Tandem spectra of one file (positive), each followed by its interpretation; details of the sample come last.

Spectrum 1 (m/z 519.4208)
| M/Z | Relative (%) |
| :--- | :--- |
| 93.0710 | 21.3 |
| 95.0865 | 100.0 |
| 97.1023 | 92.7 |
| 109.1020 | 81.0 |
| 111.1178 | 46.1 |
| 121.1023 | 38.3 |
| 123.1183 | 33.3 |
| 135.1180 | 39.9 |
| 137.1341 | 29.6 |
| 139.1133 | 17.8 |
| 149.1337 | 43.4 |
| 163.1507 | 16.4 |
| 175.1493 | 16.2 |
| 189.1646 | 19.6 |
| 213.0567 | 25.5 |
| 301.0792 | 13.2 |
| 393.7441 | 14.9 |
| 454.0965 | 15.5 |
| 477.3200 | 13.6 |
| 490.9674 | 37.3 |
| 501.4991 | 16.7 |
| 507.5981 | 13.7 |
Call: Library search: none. Formula: undetermined. Fragments with one fitting formula: 149.1337 C11H17+, 139.1133 C9H15O+, 137.1341 C10H17+, 135.1180 C10H15+, 123.1183 C9H15+, 121.1023 C9H13+, 111.1178 C8H15+, 109.1020 C8H13+, 97.1023 C7H13+, 95.0865 C7H11+, 93.0710 C7H9+. It comes off at 4353 s.

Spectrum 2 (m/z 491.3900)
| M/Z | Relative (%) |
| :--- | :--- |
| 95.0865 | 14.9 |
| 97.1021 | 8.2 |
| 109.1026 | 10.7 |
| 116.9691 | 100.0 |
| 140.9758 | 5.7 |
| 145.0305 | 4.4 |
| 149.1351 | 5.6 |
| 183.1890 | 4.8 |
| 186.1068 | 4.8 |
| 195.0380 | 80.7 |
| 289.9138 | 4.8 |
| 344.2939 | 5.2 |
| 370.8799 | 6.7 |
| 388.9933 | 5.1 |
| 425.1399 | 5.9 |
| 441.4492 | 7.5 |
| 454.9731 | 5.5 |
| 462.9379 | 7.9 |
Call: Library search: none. Formula: undetermined. Fragments with one fitting formula: 109.1026 C8H13+, 97.1021 C7H13+, 95.0865 C7H11+. It comes off at 4185 s.

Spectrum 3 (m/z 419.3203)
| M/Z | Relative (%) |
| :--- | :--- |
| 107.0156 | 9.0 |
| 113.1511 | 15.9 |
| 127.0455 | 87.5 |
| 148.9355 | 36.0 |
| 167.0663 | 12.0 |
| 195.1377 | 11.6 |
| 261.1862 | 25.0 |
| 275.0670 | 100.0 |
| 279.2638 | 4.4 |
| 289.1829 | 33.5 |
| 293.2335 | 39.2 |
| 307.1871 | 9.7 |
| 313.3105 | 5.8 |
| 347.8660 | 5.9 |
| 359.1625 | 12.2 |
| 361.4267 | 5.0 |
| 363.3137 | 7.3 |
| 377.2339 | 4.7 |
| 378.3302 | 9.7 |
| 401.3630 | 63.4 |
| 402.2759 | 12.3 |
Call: Tentative composition C26H43O4+. This scan alone may not settle the call. Much of the strong signal is not assigned to this ion. It comes off at 4208 s.

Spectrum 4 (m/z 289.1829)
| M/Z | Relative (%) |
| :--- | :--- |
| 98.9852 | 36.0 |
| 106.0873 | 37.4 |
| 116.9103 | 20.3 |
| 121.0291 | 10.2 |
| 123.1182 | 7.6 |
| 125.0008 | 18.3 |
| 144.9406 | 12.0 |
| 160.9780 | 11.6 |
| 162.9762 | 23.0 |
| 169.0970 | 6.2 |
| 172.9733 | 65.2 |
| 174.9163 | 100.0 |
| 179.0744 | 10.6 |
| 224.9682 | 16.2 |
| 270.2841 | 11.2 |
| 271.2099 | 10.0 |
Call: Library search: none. Formula: undetermined. Fragments with one fitting formula: 123.1182 C9H15+. It comes off at 4218 s.

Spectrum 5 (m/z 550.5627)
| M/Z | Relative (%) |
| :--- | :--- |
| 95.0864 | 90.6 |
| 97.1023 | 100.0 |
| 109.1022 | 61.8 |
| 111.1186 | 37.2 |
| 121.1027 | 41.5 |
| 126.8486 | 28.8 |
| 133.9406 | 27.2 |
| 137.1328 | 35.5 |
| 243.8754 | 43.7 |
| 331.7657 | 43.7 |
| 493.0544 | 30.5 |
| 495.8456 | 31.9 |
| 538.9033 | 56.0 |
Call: Tentative composition C36H72NO2+. This scan alone may not settle the call. Estimated probability 0.81. It comes off at 4359 s.
Candidates for C36H68O2 [M+NH4]+, with the chance of each: 1-O-(9Z)-octadecenyl (9Z)-octadecenoate, CCCCCCCCC=CCCCCCCCCOC(=O)CCCCCCCC=CCCCCCCCC, p=0.13 | not listed, p=0.87
Annotated peaks: 121.1027 = C9H13+ | 111.1186 = C8H15+ | 109.1022 = C8H13+ | 97.1023 = C7H13+ | 95.0864 = C7H11+

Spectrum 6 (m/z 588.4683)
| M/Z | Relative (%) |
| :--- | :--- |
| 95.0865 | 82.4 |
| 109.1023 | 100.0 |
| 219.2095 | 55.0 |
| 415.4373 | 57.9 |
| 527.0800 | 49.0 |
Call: Tentative composition C36H62NO5+. Estimated probability 0.59. It comes off at 4375 s.
Candidates for C36H58O5 [M+NH4]+, with the chance of each: CC(C)CCCC(C)C1CCC2C3C(=O)C=C4CC(OC(=O)CCCCCCCC(=O)O)CCC4(C)C3CCC12C, p=0.25 | not listed, p=0.75
Annotated peaks: 109.1023 = C8H13+ | 95.0865 = C7H11+

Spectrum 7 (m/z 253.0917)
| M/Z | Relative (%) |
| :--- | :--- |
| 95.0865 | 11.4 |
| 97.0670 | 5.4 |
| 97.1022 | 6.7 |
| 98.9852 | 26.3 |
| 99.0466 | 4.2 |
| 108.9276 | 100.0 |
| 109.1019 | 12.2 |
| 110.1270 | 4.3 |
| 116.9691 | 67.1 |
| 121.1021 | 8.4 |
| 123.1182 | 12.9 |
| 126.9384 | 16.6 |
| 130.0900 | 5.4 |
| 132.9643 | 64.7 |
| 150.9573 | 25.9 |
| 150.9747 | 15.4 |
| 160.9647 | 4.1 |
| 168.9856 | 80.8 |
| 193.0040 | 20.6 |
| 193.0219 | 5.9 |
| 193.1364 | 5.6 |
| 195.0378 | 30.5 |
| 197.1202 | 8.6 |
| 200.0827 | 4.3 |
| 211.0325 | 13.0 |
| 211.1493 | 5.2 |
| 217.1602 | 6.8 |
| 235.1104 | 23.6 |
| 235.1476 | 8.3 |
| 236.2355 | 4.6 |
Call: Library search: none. Formula: undetermined. Fragments with one fitting formula: 123.1182 C9H15+, 121.1021 C9H13+, 109.1019 C8H13+, 97.1022 C7H13+, 95.0865 C7H11+. It comes off at 4246 s.

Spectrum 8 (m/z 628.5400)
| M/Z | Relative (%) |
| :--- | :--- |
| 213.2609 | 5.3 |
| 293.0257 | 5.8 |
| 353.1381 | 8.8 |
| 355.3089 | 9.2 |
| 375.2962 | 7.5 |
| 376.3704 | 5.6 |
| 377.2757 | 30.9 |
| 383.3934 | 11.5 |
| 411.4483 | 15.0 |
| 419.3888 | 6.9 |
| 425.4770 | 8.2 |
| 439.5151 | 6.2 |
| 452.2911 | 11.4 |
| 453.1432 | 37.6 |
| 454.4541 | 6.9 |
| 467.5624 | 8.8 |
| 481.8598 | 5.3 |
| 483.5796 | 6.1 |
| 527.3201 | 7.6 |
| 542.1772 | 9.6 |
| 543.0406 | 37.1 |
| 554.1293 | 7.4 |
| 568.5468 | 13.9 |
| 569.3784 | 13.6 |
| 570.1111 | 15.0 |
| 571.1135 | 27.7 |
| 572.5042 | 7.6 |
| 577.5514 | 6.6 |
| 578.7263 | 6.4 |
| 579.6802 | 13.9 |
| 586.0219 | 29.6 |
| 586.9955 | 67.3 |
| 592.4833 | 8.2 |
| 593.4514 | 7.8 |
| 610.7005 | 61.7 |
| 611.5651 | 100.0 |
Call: Likely inorganic or metal-containing ion. This scan alone may not settle the call. Estimated probability 0.78. It comes off at 4355 s.

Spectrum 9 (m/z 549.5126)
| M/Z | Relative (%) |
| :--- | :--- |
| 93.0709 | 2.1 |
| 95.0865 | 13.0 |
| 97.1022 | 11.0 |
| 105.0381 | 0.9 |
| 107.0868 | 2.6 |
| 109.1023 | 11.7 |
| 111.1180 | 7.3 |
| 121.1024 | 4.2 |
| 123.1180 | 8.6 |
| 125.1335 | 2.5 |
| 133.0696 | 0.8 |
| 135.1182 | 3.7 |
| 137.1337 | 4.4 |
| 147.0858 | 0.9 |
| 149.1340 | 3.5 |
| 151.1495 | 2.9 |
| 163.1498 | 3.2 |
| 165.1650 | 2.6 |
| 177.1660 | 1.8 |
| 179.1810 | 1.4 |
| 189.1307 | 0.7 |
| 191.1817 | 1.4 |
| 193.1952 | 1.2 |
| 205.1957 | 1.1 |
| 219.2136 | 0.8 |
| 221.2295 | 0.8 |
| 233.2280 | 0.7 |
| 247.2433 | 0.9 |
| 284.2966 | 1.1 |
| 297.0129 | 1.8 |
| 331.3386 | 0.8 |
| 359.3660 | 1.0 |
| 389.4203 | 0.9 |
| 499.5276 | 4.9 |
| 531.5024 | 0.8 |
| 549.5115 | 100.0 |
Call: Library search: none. Formula candidates: C36H69OS+, score 0.24. Fragments with one fitting formula: 165.1650 C12H21+, 163.1498 C12H19+, 151.1495 C11H19+, 149.1340 C11H17+, 137.1337 C10H17+, 135.1182 C10H15+, 125.1335 C9H17+, 123.1180 C9H15+, 121.1024 C9H13+, 111.1180 C8H15+, 109.1023 C8H13+, 107.0868 C8H11+, 97.1022 C7H13+, 95.0865 C7H11+, 93.0709 C7H9+. It comes off at 4200 s.

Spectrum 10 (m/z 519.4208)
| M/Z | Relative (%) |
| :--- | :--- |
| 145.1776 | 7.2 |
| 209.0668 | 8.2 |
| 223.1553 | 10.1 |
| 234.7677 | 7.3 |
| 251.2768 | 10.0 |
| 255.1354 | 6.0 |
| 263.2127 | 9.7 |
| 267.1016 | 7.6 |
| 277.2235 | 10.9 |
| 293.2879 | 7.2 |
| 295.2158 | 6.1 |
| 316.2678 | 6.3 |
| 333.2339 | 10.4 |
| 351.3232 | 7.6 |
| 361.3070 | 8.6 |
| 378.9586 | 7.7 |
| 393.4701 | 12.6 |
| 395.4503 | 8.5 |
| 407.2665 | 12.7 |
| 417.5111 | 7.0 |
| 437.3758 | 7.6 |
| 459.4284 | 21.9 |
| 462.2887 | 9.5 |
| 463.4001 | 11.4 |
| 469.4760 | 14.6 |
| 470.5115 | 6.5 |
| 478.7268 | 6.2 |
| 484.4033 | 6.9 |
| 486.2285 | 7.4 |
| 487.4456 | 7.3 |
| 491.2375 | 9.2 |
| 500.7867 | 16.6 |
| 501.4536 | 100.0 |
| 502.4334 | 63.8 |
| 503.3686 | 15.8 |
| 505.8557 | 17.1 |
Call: Tentative composition C31H55N2O4+. This scan alone may not settle the call. It comes off at 4225 s.

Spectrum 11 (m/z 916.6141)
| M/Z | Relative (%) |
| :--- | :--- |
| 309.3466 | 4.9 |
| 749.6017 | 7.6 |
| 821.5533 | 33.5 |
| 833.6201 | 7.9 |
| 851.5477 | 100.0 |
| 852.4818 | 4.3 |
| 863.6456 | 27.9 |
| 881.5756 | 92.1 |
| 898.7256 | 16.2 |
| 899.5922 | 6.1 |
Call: Tentative composition C54H82N3O9+. It comes off at 4288 s.

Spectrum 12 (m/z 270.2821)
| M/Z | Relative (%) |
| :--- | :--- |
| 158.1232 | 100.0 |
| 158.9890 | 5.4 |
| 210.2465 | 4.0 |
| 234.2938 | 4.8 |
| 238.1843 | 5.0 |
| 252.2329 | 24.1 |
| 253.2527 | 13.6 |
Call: Tentative composition C17H36NO+. Much of the strong signal is not assigned to this ion. It comes off at 4277 s.

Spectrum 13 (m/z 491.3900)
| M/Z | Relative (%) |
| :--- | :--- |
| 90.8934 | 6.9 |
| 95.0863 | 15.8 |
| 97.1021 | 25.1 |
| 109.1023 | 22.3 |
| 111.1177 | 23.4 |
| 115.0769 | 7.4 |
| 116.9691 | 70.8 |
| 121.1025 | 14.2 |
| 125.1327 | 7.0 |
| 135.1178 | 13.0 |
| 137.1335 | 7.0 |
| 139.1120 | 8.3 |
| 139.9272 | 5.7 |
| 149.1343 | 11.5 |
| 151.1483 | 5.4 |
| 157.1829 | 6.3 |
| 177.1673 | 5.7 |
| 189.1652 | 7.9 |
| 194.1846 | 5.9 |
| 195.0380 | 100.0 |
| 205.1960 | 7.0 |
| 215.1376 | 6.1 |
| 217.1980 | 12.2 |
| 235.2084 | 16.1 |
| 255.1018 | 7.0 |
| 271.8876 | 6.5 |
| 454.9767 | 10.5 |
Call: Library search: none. Formula: undetermined. Fragments with one fitting formula: 149.1343 C11H17+, 137.1335 C10H17+, 135.1178 C10H15+, 121.1025 C9H13+, 115.0769 C6H11O2+, 111.1177 C8H15+, 109.1023 C8H13+, 97.1021 C7H13+, 95.0863 C7H11+. It comes off at 4264 s.

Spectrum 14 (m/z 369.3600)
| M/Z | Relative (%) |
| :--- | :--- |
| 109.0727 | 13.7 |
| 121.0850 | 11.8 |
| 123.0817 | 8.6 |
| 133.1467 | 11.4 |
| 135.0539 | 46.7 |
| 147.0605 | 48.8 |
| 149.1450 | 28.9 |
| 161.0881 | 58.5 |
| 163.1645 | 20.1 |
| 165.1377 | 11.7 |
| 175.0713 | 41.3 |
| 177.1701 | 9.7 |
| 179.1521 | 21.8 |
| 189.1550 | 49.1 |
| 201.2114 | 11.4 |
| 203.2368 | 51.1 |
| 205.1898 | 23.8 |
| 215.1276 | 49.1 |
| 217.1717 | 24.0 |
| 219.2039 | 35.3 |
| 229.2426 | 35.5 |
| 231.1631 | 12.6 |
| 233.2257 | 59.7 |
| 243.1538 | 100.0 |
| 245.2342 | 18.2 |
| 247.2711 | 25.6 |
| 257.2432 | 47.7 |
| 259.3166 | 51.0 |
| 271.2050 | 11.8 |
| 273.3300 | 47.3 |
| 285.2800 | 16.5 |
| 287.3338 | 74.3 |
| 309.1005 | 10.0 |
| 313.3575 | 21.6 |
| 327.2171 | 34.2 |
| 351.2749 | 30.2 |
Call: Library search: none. Formula: undetermined. Fragments with one fitting formula: 133.1467 C5H17N4+, 123.0817 C8H11O+. It comes off at 4360 s.

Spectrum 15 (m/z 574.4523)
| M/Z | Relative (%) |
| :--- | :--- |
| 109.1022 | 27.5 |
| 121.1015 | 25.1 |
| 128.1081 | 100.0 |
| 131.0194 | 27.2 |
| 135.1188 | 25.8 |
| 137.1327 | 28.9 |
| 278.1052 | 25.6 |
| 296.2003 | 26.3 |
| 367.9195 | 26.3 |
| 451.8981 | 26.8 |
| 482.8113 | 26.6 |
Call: Tentative composition C35H60NO5+. Estimated probability 0.65. It comes off at 4335 s.
Annotated peaks: 296.2003 = C17H28O4+• | 278.1052 = C14H16NO5+ | 135.1188 = C10H15+ | 128.1081 = C7H14NO+ | 121.1015 = C9H13+ | 109.1022 = C8H13+

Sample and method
Sample origin: Mus musculus
Mass spectrometer: LTQ Orbitrap Velos
Study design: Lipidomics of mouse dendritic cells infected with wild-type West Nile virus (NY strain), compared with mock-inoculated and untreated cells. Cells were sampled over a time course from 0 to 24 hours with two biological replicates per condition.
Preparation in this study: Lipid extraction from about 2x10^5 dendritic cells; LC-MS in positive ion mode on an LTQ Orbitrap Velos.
Material: dendritic cells
Time: 4 h
Treatment: West Nile virus wild type (WNV-NY)
Method: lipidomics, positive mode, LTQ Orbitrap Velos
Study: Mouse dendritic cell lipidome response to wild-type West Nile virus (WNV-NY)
Keywords: omics, proteomics, West Nile virus
